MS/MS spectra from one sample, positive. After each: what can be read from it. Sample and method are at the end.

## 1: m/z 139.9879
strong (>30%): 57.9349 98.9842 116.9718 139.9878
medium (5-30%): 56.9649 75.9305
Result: Reads as inorganic or metal-containing ion. Confidence 0.80. RT = 23.6 min Energy setting: 25.

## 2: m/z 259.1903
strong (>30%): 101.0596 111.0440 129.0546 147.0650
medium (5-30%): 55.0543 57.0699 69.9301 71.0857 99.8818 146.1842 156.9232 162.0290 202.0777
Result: Likely Mono(2-ethylhexyl) adipate, CCCCC(CC)COC(=O)CCCCC(=O)O or a close isomer (C14H26O4, [M+H]+). Likely class: Fatty Acyls. Confidence 0.82. RT = 23.7 min Energy setting: 25.
Peak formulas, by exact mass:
147.0650 C6H11O4+
129.0546 C6H9O3+
111.0440 C6H7O2+
101.0596 C5H9O2+
71.0857 C5H11+
57.0699 C4H9+
55.0543 C4H7+
Possible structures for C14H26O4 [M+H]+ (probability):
Mono(2-ethylhexyl) adipate, CCCCC(CC)COC(=O)CCCCC(=O)O 0.20
Diisobutyl adipate, CC(C)COC(=O)CCCCC(=O)OCC(C)C 0.04
other 0.76

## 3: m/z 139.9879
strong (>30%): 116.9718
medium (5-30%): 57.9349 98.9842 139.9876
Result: Reads as inorganic or metal-containing ion. Confidence 0.80. RT = 23.7 min Energy setting: 25.

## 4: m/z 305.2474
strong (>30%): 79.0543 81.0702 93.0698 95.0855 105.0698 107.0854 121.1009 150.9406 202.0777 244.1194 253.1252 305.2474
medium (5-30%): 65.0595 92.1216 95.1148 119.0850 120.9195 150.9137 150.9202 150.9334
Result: The ion is C20H33O2+. RT = 23.7 min Energy setting: 25.

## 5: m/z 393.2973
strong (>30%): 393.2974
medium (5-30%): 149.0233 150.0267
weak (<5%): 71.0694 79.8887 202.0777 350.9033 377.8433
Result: The ion is C22H42NaO4+. This scan alone may not settle the call. RT = 23.9 min Energy setting: 25.

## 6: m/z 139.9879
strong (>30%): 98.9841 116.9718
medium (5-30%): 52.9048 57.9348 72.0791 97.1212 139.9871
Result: Reads as inorganic or metal-containing ion. Confidence 0.80. RT = 24.0 min Energy setting: 25.

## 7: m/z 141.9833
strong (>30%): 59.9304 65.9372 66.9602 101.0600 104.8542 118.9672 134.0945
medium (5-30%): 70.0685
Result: Reads as inorganic or metal-containing ion. Confidence 0.65. RT = 24.0 min Energy setting: 25.

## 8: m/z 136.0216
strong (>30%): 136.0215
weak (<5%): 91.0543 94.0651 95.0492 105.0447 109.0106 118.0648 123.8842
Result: The ion is C7H6NS+. RT = 24.0 min Energy setting: 25.

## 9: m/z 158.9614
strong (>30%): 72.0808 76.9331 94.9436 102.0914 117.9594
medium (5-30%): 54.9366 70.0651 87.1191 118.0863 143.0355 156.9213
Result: Reads as inorganic or metal-containing ion. Confidence 0.80. RT = 24.0 min Energy setting: 25.

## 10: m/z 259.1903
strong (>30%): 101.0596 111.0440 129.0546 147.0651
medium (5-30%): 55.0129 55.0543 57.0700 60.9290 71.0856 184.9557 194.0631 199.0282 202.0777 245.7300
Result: Likely Mono(2-ethylhexyl) adipate, CCCCC(CC)COC(=O)CCCCC(=O)O or a close isomer (C14H26O4, [M+H]+). Likely class: Fatty Acyls. Confidence 0.81. RT = 24.0 min Energy setting: 25.
Peak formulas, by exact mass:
147.0651 C6H11O4+
129.0546 C6H9O3+
111.0440 C6H7O2+
101.0596 C5H9O2+
71.0856 C5H11+
57.0700 C4H9+
55.0543 C4H7+
Possible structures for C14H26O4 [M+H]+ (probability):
Mono(2-ethylhexyl) adipate, CCCCC(CC)COC(=O)CCCCC(=O)O 0.20
Diisobutyl adipate, CC(C)COC(=O)CCCCC(=O)OCC(C)C 0.04
other 0.76

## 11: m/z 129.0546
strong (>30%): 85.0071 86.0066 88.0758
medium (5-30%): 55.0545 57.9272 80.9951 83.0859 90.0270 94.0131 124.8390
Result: The ion is C6H9O3+. This scan alone may not settle the call. Much of the strong signal is not assigned to this ion. RT = 24.0 min Energy setting: 25.

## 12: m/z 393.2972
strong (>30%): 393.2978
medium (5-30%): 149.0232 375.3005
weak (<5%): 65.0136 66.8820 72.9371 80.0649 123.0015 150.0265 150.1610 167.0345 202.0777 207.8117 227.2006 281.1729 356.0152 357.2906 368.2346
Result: The ion is C22H42NaO4+. This scan alone may not settle the call. RT = 24.1 min Energy setting: 25.

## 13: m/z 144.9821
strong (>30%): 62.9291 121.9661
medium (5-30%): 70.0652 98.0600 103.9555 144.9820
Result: Reads as inorganic or metal-containing ion. Confidence 0.80. RT = 24.2 min Energy setting: 25.

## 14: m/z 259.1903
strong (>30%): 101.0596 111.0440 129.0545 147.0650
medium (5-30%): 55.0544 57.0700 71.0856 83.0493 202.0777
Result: Likely Mono(2-ethylhexyl) adipate, CCCCC(CC)COC(=O)CCCCC(=O)O or a close isomer (C14H26O4, [M+H]+). Likely class: Fatty Acyls. Confidence 0.83. RT = 24.2 min Energy setting: 25.
Peak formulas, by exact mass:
147.0650 C6H11O4+
129.0545 C6H9O3+
111.0440 C6H7O2+
101.0596 C5H9O2+
83.0493 C5H7O+
71.0856 C5H11+
57.0700 C4H9+
55.0544 C4H7+
Possible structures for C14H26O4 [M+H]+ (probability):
Mono(2-ethylhexyl) adipate, CCCCC(CC)COC(=O)CCCCC(=O)O 0.20
Diisobutyl adipate, CC(C)COC(=O)CCCCC(=O)OCC(C)C 0.04
other 0.76

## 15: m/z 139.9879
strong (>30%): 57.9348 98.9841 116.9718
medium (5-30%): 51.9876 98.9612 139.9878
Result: Reads as inorganic or metal-containing ion. Confidence 0.80. RT = 24.2 min Energy setting: 25.

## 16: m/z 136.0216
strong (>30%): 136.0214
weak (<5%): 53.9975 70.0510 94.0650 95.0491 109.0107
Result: The ion is C7H6NS+. RT = 24.2 min Energy setting: 25.

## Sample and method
Organism: Homo sapiens
Mass spectrometer: Thermo Fisher Scientific Orbitrap Fusion
Extract: methanol
Material: infant stool
Clinical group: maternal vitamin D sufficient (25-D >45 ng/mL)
Sample metadata: vitamin d status: High; chromatography: Reversed phase; Phenomenex Luna C18 (100 mm x 1 mm, 3-micron, 100 angstrom Pore); sample source: Infant Stool MS Ionization
Study: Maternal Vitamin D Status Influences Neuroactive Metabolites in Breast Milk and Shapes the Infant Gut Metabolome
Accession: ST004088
